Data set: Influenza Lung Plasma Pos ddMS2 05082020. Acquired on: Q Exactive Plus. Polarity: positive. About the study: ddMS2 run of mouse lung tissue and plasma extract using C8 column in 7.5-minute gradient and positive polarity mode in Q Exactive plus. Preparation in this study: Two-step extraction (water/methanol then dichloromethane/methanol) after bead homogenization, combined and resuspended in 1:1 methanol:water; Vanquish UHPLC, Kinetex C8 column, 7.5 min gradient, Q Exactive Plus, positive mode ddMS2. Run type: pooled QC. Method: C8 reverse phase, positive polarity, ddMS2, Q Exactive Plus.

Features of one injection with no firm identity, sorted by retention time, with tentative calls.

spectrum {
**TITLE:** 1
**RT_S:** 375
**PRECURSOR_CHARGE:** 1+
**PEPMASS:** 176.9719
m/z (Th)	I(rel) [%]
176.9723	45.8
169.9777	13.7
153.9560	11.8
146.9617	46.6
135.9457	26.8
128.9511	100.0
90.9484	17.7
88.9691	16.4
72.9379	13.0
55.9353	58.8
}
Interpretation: Likely inorganic or metal-containing ion. Estimated probability 0.80.

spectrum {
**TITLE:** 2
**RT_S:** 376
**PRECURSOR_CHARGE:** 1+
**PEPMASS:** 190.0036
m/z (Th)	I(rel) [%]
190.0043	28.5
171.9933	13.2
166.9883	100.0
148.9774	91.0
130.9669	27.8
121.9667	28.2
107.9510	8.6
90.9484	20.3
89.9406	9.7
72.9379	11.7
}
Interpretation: Likely inorganic or metal-containing ion. Estimated probability 0.80.

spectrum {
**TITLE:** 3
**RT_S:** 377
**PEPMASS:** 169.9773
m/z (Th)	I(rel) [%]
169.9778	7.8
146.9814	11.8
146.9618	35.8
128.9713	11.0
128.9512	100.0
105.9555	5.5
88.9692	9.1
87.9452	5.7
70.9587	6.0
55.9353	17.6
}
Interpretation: Likely inorganic or metal-containing ion. Estimated probability 0.80.

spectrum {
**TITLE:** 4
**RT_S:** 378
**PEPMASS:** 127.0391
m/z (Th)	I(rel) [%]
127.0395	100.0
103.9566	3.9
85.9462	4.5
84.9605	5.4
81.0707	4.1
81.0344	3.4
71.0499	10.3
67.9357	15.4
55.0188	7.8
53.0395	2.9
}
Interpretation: Precursor loses CH2O2 to 81.0344, C2H2O3 to 53.0395. Fragments with one fitting formula: 81.0344 C5H5O+, 71.0499 C4H7O+, 55.0188 C3H3O+, 53.0395 C4H5+. Formula: undetermined. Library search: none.

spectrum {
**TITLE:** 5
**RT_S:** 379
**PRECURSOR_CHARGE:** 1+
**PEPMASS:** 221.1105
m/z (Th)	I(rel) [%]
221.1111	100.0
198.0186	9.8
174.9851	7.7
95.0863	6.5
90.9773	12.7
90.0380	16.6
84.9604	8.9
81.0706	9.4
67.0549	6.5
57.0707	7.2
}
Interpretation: Likely Xylazine, Cc1cccc(C)c1NC1=NCCCS1 (C12H16N2S, [M+H]+). Class: Benzene and substituted derivatives. Estimated probability 0.83.
Fragment ions: 221.1111 C12H17N2S+ precursor; 95.0863 C7H11+; 90.0380 C3H8NS+; 81.0706 C6H9+; 67.0549 C5H7+; 57.0707 C4H9+
Possible structures for C12H16N2S [M+H]+ (probability): 0.83 Xylazine, Cc1cccc(C)c1NC1=NCCCS1; 0.17 none of these

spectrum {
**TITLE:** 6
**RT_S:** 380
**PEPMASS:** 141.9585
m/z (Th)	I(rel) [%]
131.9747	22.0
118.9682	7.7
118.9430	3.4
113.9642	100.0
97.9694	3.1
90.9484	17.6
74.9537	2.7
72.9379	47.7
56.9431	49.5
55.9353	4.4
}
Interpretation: Likely inorganic or metal-containing ion. Estimated probability 0.80.

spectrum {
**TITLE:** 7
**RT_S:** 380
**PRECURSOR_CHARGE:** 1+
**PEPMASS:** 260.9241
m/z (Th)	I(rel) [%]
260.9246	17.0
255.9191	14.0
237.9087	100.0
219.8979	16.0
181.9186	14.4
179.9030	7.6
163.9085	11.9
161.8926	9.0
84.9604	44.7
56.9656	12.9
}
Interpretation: Likely inorganic or metal-containing ion. Estimated probability 0.80.

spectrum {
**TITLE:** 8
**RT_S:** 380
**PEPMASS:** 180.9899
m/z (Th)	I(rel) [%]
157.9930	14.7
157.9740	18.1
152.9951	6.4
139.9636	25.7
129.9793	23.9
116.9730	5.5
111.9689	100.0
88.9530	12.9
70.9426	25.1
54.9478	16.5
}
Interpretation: Likely inorganic or metal-containing ion. Estimated probability 0.80.
